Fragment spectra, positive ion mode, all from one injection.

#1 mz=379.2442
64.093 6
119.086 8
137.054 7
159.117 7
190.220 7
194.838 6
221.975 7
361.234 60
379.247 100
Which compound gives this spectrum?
C20H36NaO5+; most likely C20H36O5 as [M+Na]+. No structure assigned. This scan alone may not settle the call. Observed at 4.3 min.
Candidates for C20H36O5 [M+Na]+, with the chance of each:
- 13,14-dihydro Prostaglandin E1, CCCCCC(O)CCC1C(O)CC(=O)C1CCCCCCC(=O)O (26%)
- not listed (74%)

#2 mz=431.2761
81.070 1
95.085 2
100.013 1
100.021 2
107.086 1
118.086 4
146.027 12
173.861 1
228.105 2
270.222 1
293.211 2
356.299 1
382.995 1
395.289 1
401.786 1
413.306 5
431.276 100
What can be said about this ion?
The ion is C24H40NaO5+. This scan alone may not settle the call. Observed at 4.4 min.

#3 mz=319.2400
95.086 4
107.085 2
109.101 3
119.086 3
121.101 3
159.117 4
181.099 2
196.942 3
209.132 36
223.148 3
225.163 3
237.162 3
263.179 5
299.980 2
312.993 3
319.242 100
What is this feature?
Best ion formula, uncertain: C24H31+. Observed at 4.3 min.

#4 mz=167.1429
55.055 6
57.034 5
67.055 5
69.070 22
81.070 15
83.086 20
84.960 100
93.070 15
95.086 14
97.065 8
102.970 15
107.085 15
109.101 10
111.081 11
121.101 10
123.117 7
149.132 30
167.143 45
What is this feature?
The ion is C11H19O+. Observed at 4.4 min.

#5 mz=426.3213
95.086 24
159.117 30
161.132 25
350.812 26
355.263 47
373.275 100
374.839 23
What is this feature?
Tentatively cholic acid, CC(CCC(=O)O)C1CCC2C3C(O)CC4CC(O)CCC4(C)C3CC(O)C12C or a related isomer (C24H40O5, [M+NH4]+). Class: Steroids and steroid derivatives. Observed at 4.4 min.
Candidates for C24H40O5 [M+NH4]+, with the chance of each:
- Muricholic acid, CC(CCC(=O)O)C1CCC2C3C(O)C(O)C4CC(O)CCC4(C)C3CCC12C (30%)
- cholic acid, CC(CCC(=O)O)C1CCC2C3C(O)CC4CC(O)CCC4(C)C3CC(O)C12C (6%)
- 1,3,12-Trihydroxycholan-24-oic acid, CC(CCC(=O)O)C1CCC2C3CCC4CC(O)CC(O)C4(C)C3CC(O)C12C (5%)
- CC(CCC(=O)O)C1CCC2C3C(CCC12C)C1(C)CCC(O)CC1CC3(O)O (3%)
- 1beta,3alpha,7alpha-Trihydroxy-5beta-cholan-24-oic Acid, CC(CCC(=O)O)C1CCC2C3C(O)CC4CC(O)CC(O)C4(C)C3CCC12C (3%)
- not listed (53%)

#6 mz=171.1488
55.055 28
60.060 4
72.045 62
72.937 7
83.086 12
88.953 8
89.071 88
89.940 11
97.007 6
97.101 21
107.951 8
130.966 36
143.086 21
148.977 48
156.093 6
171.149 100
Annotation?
[M+H]+ of C9H18N2O; best candidate, uncertain: 3-Cyclohexyl-1,1-dimethylurea, CN(C)C(=O)NC1CCCCC1. Observed at 4.4 min.
Candidates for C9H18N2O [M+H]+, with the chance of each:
- 3-Cyclohexyl-1,1-dimethylurea, CN(C)C(=O)NC1CCCCC1 (58%)
- not listed (42%)

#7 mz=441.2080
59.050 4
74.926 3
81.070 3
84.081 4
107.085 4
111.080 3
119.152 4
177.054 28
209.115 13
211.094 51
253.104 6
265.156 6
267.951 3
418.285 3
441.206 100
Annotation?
Candidate ion formulas, none certain: C20H34NaO9+ (71% of fragment height). Low-mass fragments fit 107.085 C8H11+, 84.081 C5H10N+, 59.050 C3H7O+. Observed at 4.3 min.

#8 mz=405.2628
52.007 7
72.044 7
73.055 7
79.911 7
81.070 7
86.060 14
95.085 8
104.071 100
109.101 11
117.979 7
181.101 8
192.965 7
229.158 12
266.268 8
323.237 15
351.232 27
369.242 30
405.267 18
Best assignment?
Best ion formula, uncertain: C24H37O5+. Much of the strong signal is not assigned to this ion. Observed at 4.4 min.

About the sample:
Sample origin: Mus musculus
MS platform: Q Exactive
Extract: methanol-water (1:1)
Sleep: ad libitum
Treatment: MV
Method: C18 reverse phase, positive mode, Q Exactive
Latitude and longitude as deposited: 42.06 N, 87.67 W
Time: post stress
Material: stool
Strain: C57BL/6N
Title: ONR Primary - Stool
Accession: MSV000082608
